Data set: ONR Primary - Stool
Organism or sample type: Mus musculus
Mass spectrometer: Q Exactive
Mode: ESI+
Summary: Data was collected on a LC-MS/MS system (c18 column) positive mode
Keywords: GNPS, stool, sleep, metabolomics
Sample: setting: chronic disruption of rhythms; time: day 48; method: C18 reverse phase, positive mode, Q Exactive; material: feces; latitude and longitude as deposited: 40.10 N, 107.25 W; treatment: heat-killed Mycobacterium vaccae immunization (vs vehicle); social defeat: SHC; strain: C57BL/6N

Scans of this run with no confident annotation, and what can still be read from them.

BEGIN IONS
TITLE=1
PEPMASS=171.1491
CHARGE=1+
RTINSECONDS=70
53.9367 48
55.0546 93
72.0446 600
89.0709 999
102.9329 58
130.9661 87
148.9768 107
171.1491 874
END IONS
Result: Ion C9H19N2O+, likely [M+H]+ of C9H18N2O; structure open.
Ranked candidates for C9H18N2O [M+H]+: 0.27 3-Cyclohexyl-1,1-dimethylurea, CN(C)C(=O)NC1CCCCC1; 0.73 something else
Peaks: 55.0546 C4H7+; 72.0446 C3H6NO+; 89.0709 C3H9N2O+; 171.1491 precursor

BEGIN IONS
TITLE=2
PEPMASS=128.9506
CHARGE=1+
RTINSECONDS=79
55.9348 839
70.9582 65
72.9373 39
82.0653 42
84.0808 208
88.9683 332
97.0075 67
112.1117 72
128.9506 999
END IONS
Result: Likely inorganic or metal-containing ion.

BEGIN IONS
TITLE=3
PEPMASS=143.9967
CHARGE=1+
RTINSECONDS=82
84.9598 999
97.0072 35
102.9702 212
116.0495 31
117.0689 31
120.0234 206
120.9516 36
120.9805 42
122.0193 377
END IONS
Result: Likely inorganic or metal-containing ion. A better scan would help confirm this.

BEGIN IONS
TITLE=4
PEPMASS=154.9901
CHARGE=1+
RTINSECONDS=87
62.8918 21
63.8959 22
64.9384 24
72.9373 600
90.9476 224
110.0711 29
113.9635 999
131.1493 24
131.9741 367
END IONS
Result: Likely inorganic or metal-containing ion.

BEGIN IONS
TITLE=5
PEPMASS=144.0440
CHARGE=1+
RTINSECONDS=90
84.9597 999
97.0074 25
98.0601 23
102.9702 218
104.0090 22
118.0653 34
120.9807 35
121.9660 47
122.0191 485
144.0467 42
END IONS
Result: Tentative composition C9H6NO+. A better scan would help confirm this. Some main peaks are unassigned, so the spectrum may be mixed.

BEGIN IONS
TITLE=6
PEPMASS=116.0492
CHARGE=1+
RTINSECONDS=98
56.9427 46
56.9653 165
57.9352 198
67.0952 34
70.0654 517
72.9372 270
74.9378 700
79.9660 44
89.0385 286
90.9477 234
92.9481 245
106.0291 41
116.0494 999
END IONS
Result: Tentative composition C8H6N+. This ion alone may not settle the call. Some main peaks are unassigned, so the spectrum may be mixed.

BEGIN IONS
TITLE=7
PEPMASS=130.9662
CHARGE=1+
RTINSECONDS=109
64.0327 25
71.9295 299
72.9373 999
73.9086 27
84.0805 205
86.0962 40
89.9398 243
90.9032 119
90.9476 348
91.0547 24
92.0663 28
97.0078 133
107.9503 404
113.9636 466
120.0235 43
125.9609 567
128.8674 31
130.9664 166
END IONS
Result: Likely inorganic or metal-containing ion.

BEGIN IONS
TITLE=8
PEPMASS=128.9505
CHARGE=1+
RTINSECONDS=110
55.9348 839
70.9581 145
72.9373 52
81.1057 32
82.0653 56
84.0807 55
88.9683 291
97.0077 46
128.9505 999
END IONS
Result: Likely inorganic or metal-containing ion.

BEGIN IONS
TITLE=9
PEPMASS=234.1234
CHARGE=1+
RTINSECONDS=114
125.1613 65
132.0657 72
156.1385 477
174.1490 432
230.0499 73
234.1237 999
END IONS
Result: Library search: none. No confident formula. Fragments with one fitting formula: 156.1385 C9H18NO+.

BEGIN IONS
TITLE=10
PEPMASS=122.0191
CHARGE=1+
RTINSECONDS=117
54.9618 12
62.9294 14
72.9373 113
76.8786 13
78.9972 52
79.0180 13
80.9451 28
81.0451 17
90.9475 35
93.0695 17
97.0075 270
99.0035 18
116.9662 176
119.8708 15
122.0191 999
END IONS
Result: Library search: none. No confident formula.

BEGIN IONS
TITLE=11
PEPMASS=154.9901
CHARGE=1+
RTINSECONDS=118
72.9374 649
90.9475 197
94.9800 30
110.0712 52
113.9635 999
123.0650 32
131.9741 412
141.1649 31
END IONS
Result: Likely inorganic or metal-containing ion.

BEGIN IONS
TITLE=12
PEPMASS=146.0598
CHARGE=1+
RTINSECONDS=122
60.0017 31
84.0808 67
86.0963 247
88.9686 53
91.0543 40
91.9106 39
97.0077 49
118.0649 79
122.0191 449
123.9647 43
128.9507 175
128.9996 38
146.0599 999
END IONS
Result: Tentative composition C9H8NO+. A better scan would help confirm this.

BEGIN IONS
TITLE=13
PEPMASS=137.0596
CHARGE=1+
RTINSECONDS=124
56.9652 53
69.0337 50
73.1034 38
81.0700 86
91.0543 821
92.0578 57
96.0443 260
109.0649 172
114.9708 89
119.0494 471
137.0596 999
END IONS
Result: [M+H]+ of C8H8O2; best candidate, uncertain: Phenylacetic acid, O=C(O)Cc1ccccc1.
Ranked candidates for C8H8O2 [M+H]+: 0.62 Phenylacetic acid, O=C(O)Cc1ccccc1; 0.03 2'-Hydroxyacetophenone, CC(=O)c1ccccc1O; 0.35 something else
Peaks: 69.0337 C4H5O+; 81.0700 C6H9+; 91.0543 C7H7+; 109.0649 C7H9O+; 119.0494 C8H7O+; 137.0596 precursor

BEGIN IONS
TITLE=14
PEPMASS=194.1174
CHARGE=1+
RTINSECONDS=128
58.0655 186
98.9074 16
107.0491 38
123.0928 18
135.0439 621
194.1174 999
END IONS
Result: [M]+ of C11H16NO2; best candidate, uncertain: (4-carboxyphenyl)methyl-trimethylazanium, C[N+](C)(C)Cc1ccc(C(=O)O)cc1.
Ranked candidates for C11H16NO2 [M]+: 0.58 (4-carboxyphenyl)methyl-trimethylazanium, C[N+](C)(C)Cc1ccc(C(=O)O)cc1; 0.06 (3-carboxyphenyl)methyl-trimethylazanium, C[N+](C)(C)Cc1cccc(C(=O)O)c1; 0.36 something else
Peaks: 58.0655 C3H8N+; 107.0491 C7H7O+; 135.0439 C8H7O2+; 194.1174 precursor

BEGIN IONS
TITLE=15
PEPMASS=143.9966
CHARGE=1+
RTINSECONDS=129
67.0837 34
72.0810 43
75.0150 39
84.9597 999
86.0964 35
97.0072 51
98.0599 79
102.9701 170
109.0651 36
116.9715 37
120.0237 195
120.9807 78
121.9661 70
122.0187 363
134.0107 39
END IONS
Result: Likely inorganic or metal-containing ion. A better scan would help confirm this.
